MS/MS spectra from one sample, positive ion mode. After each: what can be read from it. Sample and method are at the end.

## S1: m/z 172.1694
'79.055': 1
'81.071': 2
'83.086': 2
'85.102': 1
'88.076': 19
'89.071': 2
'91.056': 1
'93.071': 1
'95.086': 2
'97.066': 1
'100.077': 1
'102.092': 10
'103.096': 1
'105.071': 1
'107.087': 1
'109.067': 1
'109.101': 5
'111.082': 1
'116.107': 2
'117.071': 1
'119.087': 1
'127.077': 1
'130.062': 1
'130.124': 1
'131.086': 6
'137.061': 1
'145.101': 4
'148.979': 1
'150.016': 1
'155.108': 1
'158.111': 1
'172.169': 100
Best ion formula, uncertain: C10H22NO+. The call may need more than this one scan. (p = 0.55). Retention time: 4.5 min.
Peak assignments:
172.169 C10H22NO+ precursor
116.107 C6H14NO+ (C4H8 lost)
109.101 C8H13+ (C2H9NO lost)
102.092 C5H12NO+ (C5H10 lost)
95.086 C7H11+ (C3H11NO lost)
88.076 C4H10NO+ (C6H12 lost)
83.086 C6H11+ (C4H11NO lost)
81.071 C6H9+ (C4H13NO lost)

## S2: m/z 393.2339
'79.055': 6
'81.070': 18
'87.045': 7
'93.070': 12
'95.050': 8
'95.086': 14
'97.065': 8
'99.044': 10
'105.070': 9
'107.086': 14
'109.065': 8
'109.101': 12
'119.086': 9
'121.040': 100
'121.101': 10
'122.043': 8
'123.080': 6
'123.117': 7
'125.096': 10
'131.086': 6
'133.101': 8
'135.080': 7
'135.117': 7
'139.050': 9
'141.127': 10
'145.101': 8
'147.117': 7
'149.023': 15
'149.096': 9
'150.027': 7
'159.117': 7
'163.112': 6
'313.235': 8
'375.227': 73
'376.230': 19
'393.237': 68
Small ions: 159.117 C12H15+, 147.117 C11H15+, 145.101 C11H13+, 139.050 C6H7N2O2+, 135.117 C10H15+, 131.086 C10H11+, 123.117 C9H15+, 121.101 C9H13+, 119.086 C9H11+, 109.101 C8H13+, 109.065 C7H9O+, 107.086 C8H11+, 105.070 C8H9+, 99.044 C5H7O2+, 97.065 C6H9O+, 95.086 C7H11+, 95.050 C6H7O+, 93.070 C7H9+, 87.045 C4H7O2+, 81.070 C6H9+, 79.055 C6H7+. Retention time: 4.5 min.

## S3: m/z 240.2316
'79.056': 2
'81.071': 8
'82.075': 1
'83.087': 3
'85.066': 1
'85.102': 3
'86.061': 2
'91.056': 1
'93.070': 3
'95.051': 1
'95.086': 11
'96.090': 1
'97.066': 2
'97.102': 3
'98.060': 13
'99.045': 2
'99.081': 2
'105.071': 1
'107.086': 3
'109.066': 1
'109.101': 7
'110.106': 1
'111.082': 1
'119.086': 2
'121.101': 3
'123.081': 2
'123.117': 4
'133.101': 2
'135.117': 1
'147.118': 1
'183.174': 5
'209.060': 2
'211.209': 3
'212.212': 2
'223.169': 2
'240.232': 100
Best ion formula, uncertain: C15H30NO+. (p = 0.77). Retention time: 4.6 min.
Peak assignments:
240.232 C15H30NO+ precursor
183.174 C12H23O+ (C3H7N lost)
123.117 C9H15+
121.101 C9H13+
119.086 C9H11+
109.101 C8H13+
107.086 C8H11+
99.081 C6H11O+
98.060 C5H8NO+
97.102 C7H13+
95.086 C7H11+
93.070 C7H9+
86.061 C4H8NO+
85.102 C6H13+
81.071 C6H9+

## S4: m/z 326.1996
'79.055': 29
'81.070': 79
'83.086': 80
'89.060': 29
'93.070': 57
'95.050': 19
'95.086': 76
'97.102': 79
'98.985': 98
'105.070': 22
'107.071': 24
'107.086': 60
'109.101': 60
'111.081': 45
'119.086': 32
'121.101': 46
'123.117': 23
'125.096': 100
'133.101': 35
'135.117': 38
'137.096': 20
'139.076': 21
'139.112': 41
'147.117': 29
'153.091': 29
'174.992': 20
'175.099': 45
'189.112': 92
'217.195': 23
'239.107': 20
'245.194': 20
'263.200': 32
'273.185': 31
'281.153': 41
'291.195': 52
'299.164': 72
Small ions: 147.117 C11H15+, 135.117 C10H15+, 123.117 C9H15+, 121.101 C9H13+, 119.086 C9H11+, 111.081 C7H11O+, 109.101 C8H13+, 107.086 C8H11+, 107.071 C4H11O3+, 105.070 C8H9+, 97.102 C7H13+, 95.086 C7H11+, 95.050 C6H7O+, 93.070 C7H9+, 89.060 C4H9O2+, 83.086 C6H11+, 81.070 C6H9+, 79.055 C6H7+. Retention time: 4.8 min.

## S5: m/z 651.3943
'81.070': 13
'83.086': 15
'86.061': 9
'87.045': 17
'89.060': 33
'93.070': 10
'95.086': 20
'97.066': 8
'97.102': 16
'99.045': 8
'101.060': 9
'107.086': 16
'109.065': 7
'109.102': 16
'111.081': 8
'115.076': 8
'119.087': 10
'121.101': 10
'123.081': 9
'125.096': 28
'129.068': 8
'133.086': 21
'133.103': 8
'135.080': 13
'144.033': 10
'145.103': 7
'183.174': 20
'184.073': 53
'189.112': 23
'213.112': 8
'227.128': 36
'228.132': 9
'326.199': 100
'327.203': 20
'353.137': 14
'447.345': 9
The ion at 326.199 would be the monomer if this is a proton-bound dimer. Small ions: 125.096 C8H13O+, 121.101 C9H13+, 115.076 C6H11O2+, 111.081 C7H11O+, 109.102 C8H13+, 109.065 C7H9O+, 107.086 C8H11+, 101.060 C5H9O2+, 99.045 C5H7O2+, 97.102 C7H13+, 95.086 C7H11+, 93.070 C7H9+, 89.060 C4H9O2+, 87.045 C4H7O2+, 86.061 C4H8NO+, 83.086 C6H11+, 81.070 C6H9+. Retention time: 4.8 min.

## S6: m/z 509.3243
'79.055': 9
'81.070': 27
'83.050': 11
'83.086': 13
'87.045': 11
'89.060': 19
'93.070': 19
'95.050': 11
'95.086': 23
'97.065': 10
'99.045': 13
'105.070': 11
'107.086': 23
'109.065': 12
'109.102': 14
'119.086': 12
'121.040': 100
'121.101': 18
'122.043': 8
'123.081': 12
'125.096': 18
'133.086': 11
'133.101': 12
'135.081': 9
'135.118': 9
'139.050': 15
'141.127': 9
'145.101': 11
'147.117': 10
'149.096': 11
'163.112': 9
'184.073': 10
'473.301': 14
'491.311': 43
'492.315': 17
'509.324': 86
Ion C30H46NaO5+, likely [M+Na]+ of C30H46O5; structure open. (p = 0.78). Retention time: 4.8 min.
Peak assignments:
509.324 C30H46NaO5+ precursor
184.073 C9H12O4+•
163.112 C11H15O+
149.096 C10H13O+
147.117 C11H15+
145.101 C11H13+
141.127 C9H17O+
135.081 C9H11O+
125.096 C8H13O+
121.101 C9H13+
119.086 C9H11+
109.102 C8H13+
109.065 C7H9O+
107.086 C8H11+
105.070 C8H9+
99.045 C5H7O2+
97.065 C6H9O+
95.086 C7H11+
95.050 C6H7O+
93.070 C7H9+
87.045 C4H7O2+
83.086 C6H11+
83.050 C5H7O+
81.070 C6H9+
79.055 C6H7+

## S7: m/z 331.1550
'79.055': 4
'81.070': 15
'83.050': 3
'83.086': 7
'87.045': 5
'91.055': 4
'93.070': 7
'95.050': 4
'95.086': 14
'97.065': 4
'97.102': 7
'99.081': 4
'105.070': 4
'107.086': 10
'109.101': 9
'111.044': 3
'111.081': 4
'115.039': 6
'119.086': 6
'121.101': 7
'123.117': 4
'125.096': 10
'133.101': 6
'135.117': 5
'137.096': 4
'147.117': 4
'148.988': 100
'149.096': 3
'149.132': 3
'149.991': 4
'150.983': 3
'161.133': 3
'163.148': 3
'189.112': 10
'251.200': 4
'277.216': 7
Small ions: 121.101 C9H13+, 119.086 C9H11+, 115.039 C5H7O3+, 109.101 C8H13+, 107.086 C8H11+, 97.102 C7H13+, 95.086 C7H11+, 93.070 C7H9+, 83.086 C6H11+, 81.070 C6H9+. Retention time: 4.8 min.

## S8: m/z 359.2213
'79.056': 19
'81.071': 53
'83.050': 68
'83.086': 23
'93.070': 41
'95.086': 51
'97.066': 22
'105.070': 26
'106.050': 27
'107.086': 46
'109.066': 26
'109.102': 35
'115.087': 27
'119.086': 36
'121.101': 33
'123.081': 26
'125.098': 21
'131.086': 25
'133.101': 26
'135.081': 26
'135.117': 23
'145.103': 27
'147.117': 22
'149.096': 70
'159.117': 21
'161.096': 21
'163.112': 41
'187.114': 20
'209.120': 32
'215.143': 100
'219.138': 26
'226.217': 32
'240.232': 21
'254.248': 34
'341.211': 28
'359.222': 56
Ion C22H31O4+, likely [M+H]+ of C22H30O4; structure open. (p = 0.72). Retention time: 4.8 min.
Peak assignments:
359.222 C22H31O4+ precursor
341.211 C22H29O3+ (H2O lost)
219.138 C14H19O2+
215.143 C15H19O+
163.112 C11H15O+
161.096 C11H13O+
159.117 C12H15+
149.096 C10H13O+
147.117 C11H15+
135.117 C10H15+
135.081 C9H11O+
131.086 C10H11+
121.101 C9H13+
119.086 C9H11+
109.102 C8H13+
107.086 C8H11+
105.070 C8H9+
95.086 C7H11+
93.070 C7H9+
83.086 C6H11+
83.050 C5H7O+
81.071 C6H9+

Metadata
Organism or sample type: Homo sapiens
Mass spectrometer: Q Exactive
Preparation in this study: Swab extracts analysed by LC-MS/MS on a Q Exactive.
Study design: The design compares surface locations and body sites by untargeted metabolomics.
Material: skin swab
Data set: MS Human habitat Group 3
